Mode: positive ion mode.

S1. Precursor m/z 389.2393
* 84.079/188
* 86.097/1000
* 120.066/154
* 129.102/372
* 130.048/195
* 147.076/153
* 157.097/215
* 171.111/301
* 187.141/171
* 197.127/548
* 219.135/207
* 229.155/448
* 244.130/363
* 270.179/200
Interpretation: Ion formula probably C17H33N4O6+. Confidence 0.84. Eluted at 90 s.
Fragment ions: 270.179 C13H24N3O3+ | 229.155 C11H21N2O3+ | 219.135 C9H19N2O4+ | 197.127 C10H17N2O2+ | 157.097 C7H13N2O2+ | 147.076 C5H11N2O3+ | 129.102 C6H13N2O+ | 86.097 C5H12N+

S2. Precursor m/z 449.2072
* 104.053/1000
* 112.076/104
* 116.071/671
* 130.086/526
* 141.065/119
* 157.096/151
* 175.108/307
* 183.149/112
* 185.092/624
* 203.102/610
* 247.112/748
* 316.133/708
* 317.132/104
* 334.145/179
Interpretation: Likely CSCCC(NC(=O)C(NC(=O)C(N)C(C)O)C(C)O)C(=O)N1CCCC1C(=O)O or a close isomer (C18H32N4O7S, [M+H]+). Class: Carboxylic acids and derivatives. Confidence 0.78. Eluted at 90 s.
Fragment ions: 247.112 C10H19N2O3S+ | 203.102 C8H15N2O4+ | 185.092 C8H13N2O3+ | 183.149 C10H19N2O+ | 175.108 C7H15N2O3+ | 157.096 C7H13N2O2+ | 141.065 C6H9N2O2+ | 130.086 C6H12NO2+ | 116.071 C5H10NO2+ | 112.076 C6H10NO+ | 104.053 C4H10NS+
Candidates for C18H32N4O7S [M+H]+, with the chance of each: CSCCC(NC(=O)C(NC(=O)C(N)C(C)O)C(C)O)C(=O)N1CCCC1C(=O)O, p=78% | not listed, p=22%

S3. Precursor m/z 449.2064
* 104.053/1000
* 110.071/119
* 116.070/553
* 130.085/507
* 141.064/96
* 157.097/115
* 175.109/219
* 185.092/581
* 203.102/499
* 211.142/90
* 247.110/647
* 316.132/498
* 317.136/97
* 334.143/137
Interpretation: Tentatively CSCCC(NC(=O)C(NC(=O)C(N)C(C)O)C(C)O)C(=O)N1CCCC1C(=O)O or a related isomer (C18H32N4O7S, [M+H]+). Class: Carboxylic acids and derivatives. Confidence 0.53. Eluted at 91 s.
Fragment ions: 334.143 C13H24N3O5S+ | 316.132 C13H22N3O4S+ | 247.110 C10H19N2O3S+ | 211.142 C11H19N2O2+ | 203.102 C8H15N2O4+ | 185.092 C8H13N2O3+ | 175.109 C7H15N2O3+ | 157.097 C7H13N2O2+ | 130.085 C6H12NO2+ | 116.070 C5H10NO2+ | 110.071 C5H8N3+ | 104.053 C4H10NS+
Candidates for C18H32N4O7S [M+H]+, with the chance of each: CSCCC(NC(=O)C(NC(=O)C(N)C(C)O)C(C)O)C(=O)N1CCCC1C(=O)O, p=53% | not listed, p=47%

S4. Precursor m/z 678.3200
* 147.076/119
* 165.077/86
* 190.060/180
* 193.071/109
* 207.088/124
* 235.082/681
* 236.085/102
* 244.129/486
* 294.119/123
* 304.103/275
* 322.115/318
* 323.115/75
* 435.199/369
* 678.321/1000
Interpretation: Ion formula probably C29H44N9O10+. Confidence 0.84. Eluted at 91 s.
Fragment ions: 678.321 C29H44N9O10+ (precursor) | 207.088 C9H11N4O2+ | 190.060 C9H8N3O2+ | 147.076 C5H11N2O3+

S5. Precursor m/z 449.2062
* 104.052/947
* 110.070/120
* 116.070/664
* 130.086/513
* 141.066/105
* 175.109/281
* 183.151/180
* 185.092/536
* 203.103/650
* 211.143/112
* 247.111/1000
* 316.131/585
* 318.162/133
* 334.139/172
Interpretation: Likely CSCCC(NC(=O)C(NC(=O)C(N)C(C)O)C(C)O)C(=O)N1CCCC1C(=O)O or a close isomer (C18H32N4O7S, [M+H]+). Class: Carboxylic acids and derivatives. Confidence 0.77. Eluted at 92 s.
Fragment ions: 334.139 C16H20N3O5+ | 318.162 C17H24N3OS+ | 247.111 C10H19N2O3S+ | 211.143 C11H19N2O2+ | 203.103 C8H15N2O4+ | 185.092 C8H13N2O3+ | 175.109 C10H13N3+• | 141.066 C6H9N2O2+ | 130.086 C6H12NO2+ | 116.070 C5H10NO2+ | 110.070 C5H8N3+ | 104.052 C4H10NS+
Candidates for C18H32N4O7S [M+H]+, with the chance of each: CSCCC(NC(=O)C(NC(=O)C(N)C(C)O)C(C)O)C(=O)N1CCCC1C(=O)O, p=77% | not listed, p=23%

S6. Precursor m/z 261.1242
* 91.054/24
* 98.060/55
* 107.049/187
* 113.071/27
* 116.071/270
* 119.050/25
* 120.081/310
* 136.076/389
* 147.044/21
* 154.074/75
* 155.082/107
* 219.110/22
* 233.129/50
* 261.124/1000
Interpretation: Likely cyclo(tyrosyl-prolyl), O=C1NC(Cc2ccc(O)cc2)C(=O)N2CCCC12 or a close isomer (C14H16N2O3, [M+H]+). Class: Carboxylic acids and derivatives. Confidence 0.88. Eluted at 93 s.
Fragment ions: 261.124 C14H17N2O3+ (precursor) | 233.129 C13H17N2O2+ (loss of CO) | 155.082 C7H11N2O2+ | 154.074 C7H10N2O2+• | 147.044 C9H7O2+ | 136.076 C8H10NO+ | 119.050 C8H7O+ | 116.071 C5H10NO2+ | 113.071 C5H9N2O+ | 107.049 C7H7O+ | 98.060 C5H8NO+ | 91.054 C7H7+
Candidates for C14H16N2O3 [M+H]+, with the chance of each: cyclo(tyrosyl-prolyl), O=C1NC(Cc2ccc(O)cc2)C(=O)N2CCCC12, p=88% | O=C1NC2CCCN(C2=O)C1Cc1ccc(O)cc1, p=7% | not listed, p=5%

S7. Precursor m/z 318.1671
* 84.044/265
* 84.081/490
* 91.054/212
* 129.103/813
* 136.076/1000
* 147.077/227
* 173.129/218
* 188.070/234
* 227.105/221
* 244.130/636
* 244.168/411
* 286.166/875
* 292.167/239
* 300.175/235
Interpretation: Ion formula probably C13H24N3O6+. This scan alone may not settle the call. Confidence 0.74. Eluted at 93 s.
Fragment ions: 244.130 C10H18N3O4+ (loss of C3H6O2) | 227.105 C13H13N3O+• | 188.070 C11H10NO2+ | 173.129 C8H17N2O2+ | 147.077 C5H11N2O3+ | 136.076 C8H10NO+ | 129.103 C6H13N2O+ | 91.054 C7H7+ | 84.081 C5H10N+ | 84.044 C4H6NO+

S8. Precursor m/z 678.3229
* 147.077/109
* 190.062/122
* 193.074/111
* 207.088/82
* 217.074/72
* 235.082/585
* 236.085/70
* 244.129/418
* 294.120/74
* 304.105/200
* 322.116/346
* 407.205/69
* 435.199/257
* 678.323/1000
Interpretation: Ion formula probably C29H44N9O10+. Confidence 0.84. Eluted at 93 s.
Fragment ions: 678.323 C29H44N9O10+ (precursor) | 217.074 C15H9N2+ | 207.088 C9H11N4O2+ | 193.074 C13H9N2+ | 190.062 C9H8N3O2+ | 147.077 C5H11N2O3+

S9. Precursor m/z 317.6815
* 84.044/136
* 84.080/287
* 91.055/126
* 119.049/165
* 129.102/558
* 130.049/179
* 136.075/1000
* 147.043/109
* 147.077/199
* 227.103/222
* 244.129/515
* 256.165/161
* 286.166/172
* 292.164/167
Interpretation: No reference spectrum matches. No confident formula. Fragments with one fitting formula: 91.055 C7H7+, 84.080 C5H10N+, 84.044 C4H6NO+. Commonly read as 84.080 (lysine or pipecolate immonium), though other structures fit. Eluted at 95 s.

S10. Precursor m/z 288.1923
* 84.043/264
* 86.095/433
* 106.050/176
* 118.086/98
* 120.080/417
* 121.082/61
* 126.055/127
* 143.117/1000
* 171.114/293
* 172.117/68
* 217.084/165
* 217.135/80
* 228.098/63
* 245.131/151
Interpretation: C13H26N3O4+; most likely C13H25N3O4 as [M+H]+. No structure assigned. This scan alone may not settle the call. Confidence 0.93. Eluted at 97 s.
Fragment ions: 217.135 C13H17N2O+ (loss of H9NO3) | 143.117 C7H15N2O+ | 126.055 C6H8NO2+ | 118.086 C5H12NO2+ | 106.050 C3H8NO3+
Candidates for C13H25N3O4 [M+H]+, with the chance of each: Gly-Ile-Val, CCC(C)C(NC(=O)CN)C(=O)NC(C(=O)O)C(C)C, p=25% | Gly-Leu-Val, CC(C)CC(NC(=O)CN)C(=O)NC(C(=O)O)C(C)C, p=8% | not listed, p=67%

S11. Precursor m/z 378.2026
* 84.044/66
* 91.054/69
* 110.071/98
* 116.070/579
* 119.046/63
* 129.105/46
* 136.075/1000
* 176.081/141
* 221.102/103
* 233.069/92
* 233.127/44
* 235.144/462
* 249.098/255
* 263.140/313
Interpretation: Tentatively Tyr-Val-Pro, CC(C)C(NC(=O)C(N)Cc1ccc(O)cc1)C(=O)N1CCCC1C(=O)O or a related isomer (C19H27N3O5, [M+H]+). Class: Carboxylic acids and derivatives. Confidence 0.66. Eluted at 98 s.
Fragment ions: 263.140 C14H19N2O3+ | 249.098 C13H15NO4+• | 235.144 C13H19N2O2+ | 233.127 C13H17N2O2+ | 176.081 C9H10N3O+ | 136.075 C8H10NO+ | 119.046 C3H7N2O3+ | 116.070 C5H10NO2+ | 110.071 C5H8N3+ | 91.054 C7H7+ | 84.044 C4H6NO+
Candidates for C19H27N3O5 [M+H]+, with the chance of each: Tyr-Val-Pro, CC(C)C(NC(=O)C(N)Cc1ccc(O)cc1)C(=O)N1CCCC1C(=O)O, p=66% | Val-Tyr-Pro, CC(C)C(N)C(=O)NC(Cc1ccc(O)cc1)C(=O)N1CCCC1C(=O)O, p=12% | not listed, p=22%

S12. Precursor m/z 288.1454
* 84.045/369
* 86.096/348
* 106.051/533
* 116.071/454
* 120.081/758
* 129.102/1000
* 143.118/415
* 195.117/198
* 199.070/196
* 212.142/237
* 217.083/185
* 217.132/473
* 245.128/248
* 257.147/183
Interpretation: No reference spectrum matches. No confident formula. Fragments with one fitting formula: 116.071 C5H10NO2+, 86.096 C5H12N+, 84.045 C4H6NO+. Commonly read as 86.096 (leucine or isoleucine immonium), 84.045 (glutamate or glutamine fragment), though other structures fit. Eluted at 99 s.

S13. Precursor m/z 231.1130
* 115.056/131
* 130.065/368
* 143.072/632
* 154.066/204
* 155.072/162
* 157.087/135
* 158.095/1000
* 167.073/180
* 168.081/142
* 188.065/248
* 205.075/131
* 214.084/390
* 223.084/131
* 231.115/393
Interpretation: [M+H]+ of C13H14N2O2; best candidate, uncertain: Tetrahydroharman-3-carboxylic acid, CC1NC(C(=O)O)Cc2c1[nH]c1ccccc21. Class: Harmala alkaloids. Confidence 0.69. Eluted at 100 s.
Fragment ions: 231.115 C13H15N2O2+ (precursor) | 168.081 C12H10N+ (loss of CH5NO2) | 167.073 C12H9N+• | 158.095 C11H12N+ (loss of C2H3NO2) | 157.087 C11H11N+• | 155.072 C11H9N+• | 154.066 C11H8N+ (loss of C2H7NO2) | 143.072 C10H9N+• | 130.065 C9H8N+
Candidates for C13H14N2O2 [M+H]+, with the chance of each: Tetrahydroharman-3-carboxylic acid, CC1NC(C(=O)O)Cc2c1[nH]c1ccccc21, p=69% | CC1c2c([nH]c3ccccc23)CNC1C(=O)O, p=4% | not listed, p=27%

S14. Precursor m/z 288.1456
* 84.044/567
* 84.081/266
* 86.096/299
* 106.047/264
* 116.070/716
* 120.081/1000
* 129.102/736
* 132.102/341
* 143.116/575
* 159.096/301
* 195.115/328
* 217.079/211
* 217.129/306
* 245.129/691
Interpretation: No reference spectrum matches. No confident formula. Fragments with one fitting formula: 116.070 C5H10NO2+, 86.096 C5H12N+, 84.081 C5H10N+. Commonly read as 86.096 (leucine or isoleucine immonium), 84.081 (lysine or pipecolate immonium), though other structures fit. Eluted at 100 s.

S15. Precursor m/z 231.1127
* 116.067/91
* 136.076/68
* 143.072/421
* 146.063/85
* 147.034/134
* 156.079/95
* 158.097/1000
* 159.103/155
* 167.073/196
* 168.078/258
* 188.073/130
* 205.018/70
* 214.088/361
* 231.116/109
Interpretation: [M+H]+ of C13H14N2O2; best candidate, uncertain: Tetrahydroharman-3-carboxylic acid, CC1NC(C(=O)O)Cc2c1[nH]c1ccccc21. Class: Harmala alkaloids. This scan alone may not settle the call. Confidence 0.68. Eluted at 102 s.
Fragment ions: 167.073 C12H9N+• | 159.103 C11H13N+• | 158.097 C11H12N+ (loss of C2H3NO2) | 156.079 C11H10N+ (loss of C2H5NO2) | 143.072 C10H9N+• | 136.076 C8H10NO+ (loss of C5H5NO)
Candidates for C13H14N2O2 [M+H]+, with the chance of each: Tetrahydroharman-3-carboxylic acid, CC1NC(C(=O)O)Cc2c1[nH]c1ccccc21, p=68% | CC1c2c([nH]c3ccccc23)CNC1C(=O)O, p=3% | not listed, p=29%

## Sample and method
Species named by the depositors: Homo sapiens
Acquired on: maXis
Study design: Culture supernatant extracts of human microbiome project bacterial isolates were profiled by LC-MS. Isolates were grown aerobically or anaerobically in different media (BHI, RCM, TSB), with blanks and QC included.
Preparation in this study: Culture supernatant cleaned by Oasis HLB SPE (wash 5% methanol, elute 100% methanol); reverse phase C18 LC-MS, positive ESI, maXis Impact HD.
Setting: aerobic
Material: culture supernatant
Method: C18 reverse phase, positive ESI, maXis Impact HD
Medium: tryptic soy broth
Extract: SPE, 100% methanol elution
Strain: Streptococcus sp. AC15
Project: HMP cultures full set
Keywords: bacteria, cultures, gut
